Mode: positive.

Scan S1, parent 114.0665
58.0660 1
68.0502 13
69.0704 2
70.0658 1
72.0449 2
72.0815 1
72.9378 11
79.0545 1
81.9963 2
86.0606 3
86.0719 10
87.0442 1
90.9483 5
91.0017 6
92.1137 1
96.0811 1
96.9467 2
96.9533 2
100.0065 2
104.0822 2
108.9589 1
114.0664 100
Ion formula probably C4H8N3O+. This spectrum alone may not be enough to confirm it. Elutes at 425 s.

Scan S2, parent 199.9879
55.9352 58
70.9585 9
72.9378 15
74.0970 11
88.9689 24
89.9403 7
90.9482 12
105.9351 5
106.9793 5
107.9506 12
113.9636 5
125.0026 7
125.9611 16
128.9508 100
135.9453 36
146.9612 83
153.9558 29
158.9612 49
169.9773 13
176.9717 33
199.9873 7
Likely inorganic or metal-containing ion. (p = 0.80). Elutes at 424 s.

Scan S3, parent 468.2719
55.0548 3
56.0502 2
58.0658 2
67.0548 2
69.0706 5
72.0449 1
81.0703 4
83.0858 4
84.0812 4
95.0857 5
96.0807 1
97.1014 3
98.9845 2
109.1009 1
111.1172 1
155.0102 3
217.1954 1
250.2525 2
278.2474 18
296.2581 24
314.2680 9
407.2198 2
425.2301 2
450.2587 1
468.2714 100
Small ions: 111.1172 C8H15+, 97.1014 C7H13+, 95.0857 C7H11+, 84.0812 C5H10N+, 83.0858 C6H11+, 81.0703 C6H9+, 72.0449 C3H6NO+, 69.0706 C5H9+, 67.0548 C5H7+, 58.0658 C3H8N+, 55.0548 C4H7+. Possible markers: 84.0812 (lysine or pipecolate immonium). Elutes at 429 s.

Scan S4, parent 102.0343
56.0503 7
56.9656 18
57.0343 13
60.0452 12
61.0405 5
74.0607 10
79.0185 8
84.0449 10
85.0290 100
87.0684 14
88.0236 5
No annotation. Elutes at 433 s.

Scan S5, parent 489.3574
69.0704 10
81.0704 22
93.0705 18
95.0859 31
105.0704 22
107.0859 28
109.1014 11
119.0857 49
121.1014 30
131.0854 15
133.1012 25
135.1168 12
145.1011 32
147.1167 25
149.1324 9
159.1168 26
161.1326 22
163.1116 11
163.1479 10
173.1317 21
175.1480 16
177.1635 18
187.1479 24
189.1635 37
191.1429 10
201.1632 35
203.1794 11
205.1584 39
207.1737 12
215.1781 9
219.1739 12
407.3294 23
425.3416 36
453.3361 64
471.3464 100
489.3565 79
Ion formula C30H49O5+; adduct and structure open. Likely class: Prenol lipids. (p = 1.00). Elutes at 425 s.
Fragment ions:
  69.0704: C5H9+
  81.0704: C6H9+
  93.0705: C7H9+
  95.0859: C7H11+
  105.0704: C8H9+
  107.0859: C8H11+
  109.1014: C8H13+
  119.0857: C9H11+
  121.1014: C9H13+
  131.0854: C10H11+
  133.1012: C10H13+
  135.1168: C10H15+
  145.1011: C11H13+
  147.1167: C11H15+
  149.1324: C11H17+
  159.1168: C12H15+
  161.1326: C12H17+
  163.1116: C11H15O+
  163.1479: C12H19+
  175.1480: C13H19+
  177.1635: C13H21+
  187.1479: C14H19+
  189.1635: C14H21+
  191.1429: C13H19O+
  203.1794: C15H23+
  205.1584: C14H21O+
  425.3416: C29H45O2+ (CH2O2 + H2O lost)
  489.3565: C30H49O5+ precursor

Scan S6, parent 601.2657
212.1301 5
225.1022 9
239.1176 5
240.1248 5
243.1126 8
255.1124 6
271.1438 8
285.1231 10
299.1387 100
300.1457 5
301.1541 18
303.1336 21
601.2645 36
Ion formula C33H37N4O7+; adduct and structure open. Elutes at 432 s.

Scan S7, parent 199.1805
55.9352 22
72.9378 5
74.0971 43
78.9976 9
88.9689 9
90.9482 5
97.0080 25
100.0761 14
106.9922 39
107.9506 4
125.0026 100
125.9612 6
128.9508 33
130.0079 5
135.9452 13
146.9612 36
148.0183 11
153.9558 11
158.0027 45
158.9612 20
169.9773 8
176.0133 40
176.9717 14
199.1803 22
Ion formula probably C11H23N2O+. This spectrum alone may not be enough to confirm it. Much of the strong signal is not assigned to this ion. Elutes at 428 s.

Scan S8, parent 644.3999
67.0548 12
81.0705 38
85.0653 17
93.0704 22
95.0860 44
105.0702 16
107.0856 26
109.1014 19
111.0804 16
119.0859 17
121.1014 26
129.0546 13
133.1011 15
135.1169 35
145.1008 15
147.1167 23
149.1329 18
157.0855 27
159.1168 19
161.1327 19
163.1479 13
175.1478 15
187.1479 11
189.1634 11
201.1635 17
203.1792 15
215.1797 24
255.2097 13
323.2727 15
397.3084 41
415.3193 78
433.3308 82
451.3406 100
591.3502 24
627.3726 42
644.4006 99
C33H58NO11+; most likely C33H54O11 as [M+NH4]+. No structure assigned. Likely class: Steroids and steroid derivatives. (p = 0.92). Elutes at 429 s.
Fragment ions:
  67.0548: C5H7+
  81.0705: C6H9+
  85.0653: C5H9O+
  93.0704: C7H9+
  95.0860: C7H11+
  105.0702: C8H9+
  107.0856: C8H11+
  109.1014: C8H13+
  111.0804: C7H11O+
  119.0859: C9H11+
  121.1014: C9H13+
  129.0546: C6H9O3+
  133.1011: C10H13+
  135.1169: C10H15+
  145.1008: C11H13+
  147.1167: C11H15+
  149.1329: C11H17+
  157.0855: C8H13O3+
  159.1168: C12H15+
  161.1327: C12H17+
  163.1479: C12H19+
  175.1478: C13H19+
  187.1479: C14H19+
  203.1792: C15H23+
  215.1797: C16H23+
  644.4006: C33H58NO11+ precursor

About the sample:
Species: Homo sapiens
Study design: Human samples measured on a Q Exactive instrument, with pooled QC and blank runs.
Method: Q Exactive
Study: data grenoble-08-06-2020-blabla
Keywords: chu
